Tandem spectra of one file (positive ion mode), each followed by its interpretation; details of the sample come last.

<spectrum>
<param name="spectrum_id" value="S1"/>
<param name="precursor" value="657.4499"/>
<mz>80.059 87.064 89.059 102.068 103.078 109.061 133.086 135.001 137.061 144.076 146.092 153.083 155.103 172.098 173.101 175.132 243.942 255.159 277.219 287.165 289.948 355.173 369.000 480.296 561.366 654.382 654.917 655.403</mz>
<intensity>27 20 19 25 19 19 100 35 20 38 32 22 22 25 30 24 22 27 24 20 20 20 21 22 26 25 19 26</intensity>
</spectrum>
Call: Small ions: 144.076 C5H10N3O2+, 89.059 C4H9O2+. Possible markers: 89.059 (polyethylene glycol unit). It comes off at 7.3 min.

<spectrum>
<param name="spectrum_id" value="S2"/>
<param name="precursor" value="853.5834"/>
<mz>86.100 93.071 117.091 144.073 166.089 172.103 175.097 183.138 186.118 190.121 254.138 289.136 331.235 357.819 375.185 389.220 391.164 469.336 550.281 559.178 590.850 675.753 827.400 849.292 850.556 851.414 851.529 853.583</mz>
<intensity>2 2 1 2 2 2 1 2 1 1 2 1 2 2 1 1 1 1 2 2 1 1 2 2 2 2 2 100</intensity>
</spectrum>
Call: Tentative composition C42H86NaO15+. Another ion of the same compound would help confirm this. It comes off at 6.6 min.

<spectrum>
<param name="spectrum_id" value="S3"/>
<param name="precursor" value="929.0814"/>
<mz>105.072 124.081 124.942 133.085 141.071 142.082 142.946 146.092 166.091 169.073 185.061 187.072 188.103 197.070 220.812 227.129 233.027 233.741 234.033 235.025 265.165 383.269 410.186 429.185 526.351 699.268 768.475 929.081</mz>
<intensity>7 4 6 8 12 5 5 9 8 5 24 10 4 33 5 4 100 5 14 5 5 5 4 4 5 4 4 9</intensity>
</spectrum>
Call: Small ions: 146.092 C5H12N3O2+, 141.071 C11H9+. It comes off at 7.7 min.

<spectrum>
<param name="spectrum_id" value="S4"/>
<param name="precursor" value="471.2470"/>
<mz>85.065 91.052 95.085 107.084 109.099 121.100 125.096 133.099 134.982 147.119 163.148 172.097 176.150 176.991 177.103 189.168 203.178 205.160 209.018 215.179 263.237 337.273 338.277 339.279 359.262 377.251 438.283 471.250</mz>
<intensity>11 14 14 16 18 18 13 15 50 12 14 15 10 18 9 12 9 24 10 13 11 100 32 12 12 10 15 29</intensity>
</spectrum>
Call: [M+Na]+ of C22H41O7P; a weak lead is CCCCCC=CCC=CCCCCCCCC(=O)OCC(O)COP(=O)(O)OC or something close to it. Class: Glycerophospholipids. Another ion of the same compound would help confirm this. It comes off at 6.9 min.

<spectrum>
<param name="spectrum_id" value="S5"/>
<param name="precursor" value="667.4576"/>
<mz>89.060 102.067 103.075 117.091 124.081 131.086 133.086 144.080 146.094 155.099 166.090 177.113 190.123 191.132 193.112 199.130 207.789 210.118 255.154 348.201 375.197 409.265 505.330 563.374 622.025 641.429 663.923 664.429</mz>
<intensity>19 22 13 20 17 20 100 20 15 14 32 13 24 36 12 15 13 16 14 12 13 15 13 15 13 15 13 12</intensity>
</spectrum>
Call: Small ions: 131.086 C10H11+, 89.060 C4H9O2+. Possible markers: 89.060 (polyethylene glycol unit). It comes off at 8.1 min.

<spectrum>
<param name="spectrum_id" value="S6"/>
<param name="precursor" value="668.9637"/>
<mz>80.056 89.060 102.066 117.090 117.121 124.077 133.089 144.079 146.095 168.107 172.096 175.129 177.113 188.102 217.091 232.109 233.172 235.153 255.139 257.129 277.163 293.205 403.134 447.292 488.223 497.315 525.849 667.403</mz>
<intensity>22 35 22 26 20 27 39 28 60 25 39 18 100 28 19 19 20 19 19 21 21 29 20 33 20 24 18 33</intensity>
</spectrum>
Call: Small ions: 124.077 C7H10NO+, 89.060 C4H9O2+. Possible markers: 89.060 (polyethylene glycol unit). It comes off at 7.8 min.

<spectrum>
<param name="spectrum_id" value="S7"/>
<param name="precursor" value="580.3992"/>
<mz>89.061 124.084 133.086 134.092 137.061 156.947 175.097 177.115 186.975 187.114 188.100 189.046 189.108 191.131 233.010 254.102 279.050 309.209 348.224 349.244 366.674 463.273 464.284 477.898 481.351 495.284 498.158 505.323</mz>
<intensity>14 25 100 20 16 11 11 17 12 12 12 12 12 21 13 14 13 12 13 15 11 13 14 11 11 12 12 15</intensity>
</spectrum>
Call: Small ions: 89.061 C4H9O2+. It comes off at 7.3 min.

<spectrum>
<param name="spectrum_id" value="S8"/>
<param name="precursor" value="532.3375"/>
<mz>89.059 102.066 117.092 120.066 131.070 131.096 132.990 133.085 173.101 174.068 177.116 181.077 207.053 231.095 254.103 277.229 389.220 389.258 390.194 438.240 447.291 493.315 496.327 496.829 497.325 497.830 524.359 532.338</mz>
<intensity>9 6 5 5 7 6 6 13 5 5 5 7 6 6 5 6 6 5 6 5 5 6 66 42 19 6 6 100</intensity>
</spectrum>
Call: Small ions: 120.066 C4H10NO3+, 102.066 C3H8N3O+, 89.059 C4H9O2+. It comes off at 7.4 min.

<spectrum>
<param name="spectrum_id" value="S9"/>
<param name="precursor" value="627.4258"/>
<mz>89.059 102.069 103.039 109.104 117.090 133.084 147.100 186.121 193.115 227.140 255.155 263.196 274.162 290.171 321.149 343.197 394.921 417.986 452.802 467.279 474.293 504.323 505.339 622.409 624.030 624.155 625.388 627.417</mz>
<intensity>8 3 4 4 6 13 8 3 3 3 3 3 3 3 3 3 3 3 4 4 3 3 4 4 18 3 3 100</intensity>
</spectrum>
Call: Small ions: 103.039 C4H7O3+, 89.059 C4H9O2+. Possible markers: 89.059 (polyethylene glycol unit). It comes off at 7.9 min.

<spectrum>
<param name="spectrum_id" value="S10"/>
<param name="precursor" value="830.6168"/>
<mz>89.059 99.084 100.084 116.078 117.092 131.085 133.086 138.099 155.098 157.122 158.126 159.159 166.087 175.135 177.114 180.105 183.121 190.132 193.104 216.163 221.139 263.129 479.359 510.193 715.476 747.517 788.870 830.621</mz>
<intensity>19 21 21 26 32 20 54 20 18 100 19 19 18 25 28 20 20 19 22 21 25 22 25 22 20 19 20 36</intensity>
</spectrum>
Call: Small ions: 131.085 C10H11+, 117.092 C6H13O2+, 89.059 C4H9O2+. Possible markers: 89.059 (polyethylene glycol unit). It comes off at 7.8 min.

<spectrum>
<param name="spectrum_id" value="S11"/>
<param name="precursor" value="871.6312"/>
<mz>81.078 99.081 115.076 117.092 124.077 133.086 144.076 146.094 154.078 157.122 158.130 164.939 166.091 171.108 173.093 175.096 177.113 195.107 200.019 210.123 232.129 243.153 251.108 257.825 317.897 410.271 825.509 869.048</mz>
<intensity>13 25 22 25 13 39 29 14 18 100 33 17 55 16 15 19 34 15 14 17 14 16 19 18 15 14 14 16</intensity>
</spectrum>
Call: Small ions: 124.077 C7H10NO+, 117.092 C6H13O2+, 115.076 C6H11O2+. It comes off at 8.0 min.

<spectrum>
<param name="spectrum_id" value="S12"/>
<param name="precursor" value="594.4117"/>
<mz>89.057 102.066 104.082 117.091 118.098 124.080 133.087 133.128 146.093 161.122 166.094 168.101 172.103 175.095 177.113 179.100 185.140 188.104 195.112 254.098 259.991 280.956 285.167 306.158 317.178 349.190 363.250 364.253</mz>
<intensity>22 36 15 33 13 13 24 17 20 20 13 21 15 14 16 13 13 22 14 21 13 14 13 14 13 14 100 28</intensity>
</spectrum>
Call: Small ions: 118.098 C4H12N3O+, 104.082 C3H10N3O+. It comes off at 8.0 min.

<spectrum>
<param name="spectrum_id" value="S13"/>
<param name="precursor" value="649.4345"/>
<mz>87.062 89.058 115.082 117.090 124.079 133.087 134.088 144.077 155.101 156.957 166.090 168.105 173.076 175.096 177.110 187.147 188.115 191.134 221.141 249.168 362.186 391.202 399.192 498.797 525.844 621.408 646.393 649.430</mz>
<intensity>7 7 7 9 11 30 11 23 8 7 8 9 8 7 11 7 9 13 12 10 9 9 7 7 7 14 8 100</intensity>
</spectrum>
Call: Losses from the precursor: C2H4 to 621.408. Tentative composition C37H61O9+. This scan alone may not settle the call. It comes off at 7.9 min.

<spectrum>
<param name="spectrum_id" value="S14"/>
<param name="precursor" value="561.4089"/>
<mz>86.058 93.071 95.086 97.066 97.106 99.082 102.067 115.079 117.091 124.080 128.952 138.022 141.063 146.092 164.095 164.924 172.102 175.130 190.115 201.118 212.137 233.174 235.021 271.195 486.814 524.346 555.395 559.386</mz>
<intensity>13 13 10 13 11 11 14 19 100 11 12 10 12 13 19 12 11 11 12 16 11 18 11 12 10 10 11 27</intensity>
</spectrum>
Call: Small ions: 95.086 C7H11+, 93.071 C7H9+. It comes off at 8.0 min.

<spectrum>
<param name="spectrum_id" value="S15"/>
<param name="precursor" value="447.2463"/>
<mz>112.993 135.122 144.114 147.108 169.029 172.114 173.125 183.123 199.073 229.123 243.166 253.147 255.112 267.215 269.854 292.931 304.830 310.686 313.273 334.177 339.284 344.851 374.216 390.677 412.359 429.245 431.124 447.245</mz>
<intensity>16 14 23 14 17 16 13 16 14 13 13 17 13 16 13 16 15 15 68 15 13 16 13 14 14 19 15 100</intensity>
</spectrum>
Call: Unassigned. It comes off at 7.3 min.

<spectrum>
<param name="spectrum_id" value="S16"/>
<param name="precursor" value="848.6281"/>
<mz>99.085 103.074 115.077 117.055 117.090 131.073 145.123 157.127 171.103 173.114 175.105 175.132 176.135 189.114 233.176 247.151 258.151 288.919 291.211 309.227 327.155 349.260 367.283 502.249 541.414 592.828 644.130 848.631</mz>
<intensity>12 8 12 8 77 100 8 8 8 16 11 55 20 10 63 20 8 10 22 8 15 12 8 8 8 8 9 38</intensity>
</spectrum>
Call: Tentative composition C42H90NO15+. This scan alone may not settle the call. It comes off at 6.6 min.

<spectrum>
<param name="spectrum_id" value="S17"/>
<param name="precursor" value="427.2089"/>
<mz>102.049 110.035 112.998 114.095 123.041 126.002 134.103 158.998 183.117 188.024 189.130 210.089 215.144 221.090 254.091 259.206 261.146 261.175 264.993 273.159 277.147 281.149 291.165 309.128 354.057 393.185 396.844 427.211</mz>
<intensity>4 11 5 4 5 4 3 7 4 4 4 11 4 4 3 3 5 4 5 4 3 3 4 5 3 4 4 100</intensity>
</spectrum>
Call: Tentative composition C23H32NaO6+. Another ion of the same compound would help confirm this. It comes off at 7.0 min.

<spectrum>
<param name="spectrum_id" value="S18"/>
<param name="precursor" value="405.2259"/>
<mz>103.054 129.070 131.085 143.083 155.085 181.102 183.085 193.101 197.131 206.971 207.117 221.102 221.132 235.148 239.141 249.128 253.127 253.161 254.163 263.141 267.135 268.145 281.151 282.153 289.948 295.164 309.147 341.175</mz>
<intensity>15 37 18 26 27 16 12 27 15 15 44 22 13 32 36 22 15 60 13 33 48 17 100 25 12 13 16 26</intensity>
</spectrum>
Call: Tentative composition C23H33O6+. It comes off at 7.0 min.

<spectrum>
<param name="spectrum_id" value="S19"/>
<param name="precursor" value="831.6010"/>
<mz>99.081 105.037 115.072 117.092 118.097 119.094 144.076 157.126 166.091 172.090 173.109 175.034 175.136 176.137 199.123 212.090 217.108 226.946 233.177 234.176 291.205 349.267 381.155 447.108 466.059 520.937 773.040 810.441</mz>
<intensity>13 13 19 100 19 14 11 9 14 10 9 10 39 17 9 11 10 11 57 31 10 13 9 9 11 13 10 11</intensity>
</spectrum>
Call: Tentative composition C42H87O15+. Another ion of the same compound would help confirm this. Much of the strong signal is not assigned to this ion. It comes off at 6.6 min.

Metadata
Source: Bacillus pumilus with Zea mays
Instrument: maXis
Study design: Bacillus subtilis and Bacillus pumilus were inoculated with maize seed coat in soil and agar, and the rhizosphere was extracted with 80% methanol. The design compares inoculated samples with an LB-only control and soil-and-agar background.
Preparation in this study: Rhizosphere extracted with 80% methanol; maXis QTOF, C18 column, positive mode, 5 µL injection.
Treatment: Bacillus pumilus inoculation
Material: maize rhizosphere
Extract: 80% methanol
Method: C18 column, positive mode, maXis
Data set: 2015 10 05 BacilliInteractions
Keywords: Bacillus Interaction Rhizosphere, Maize
Repository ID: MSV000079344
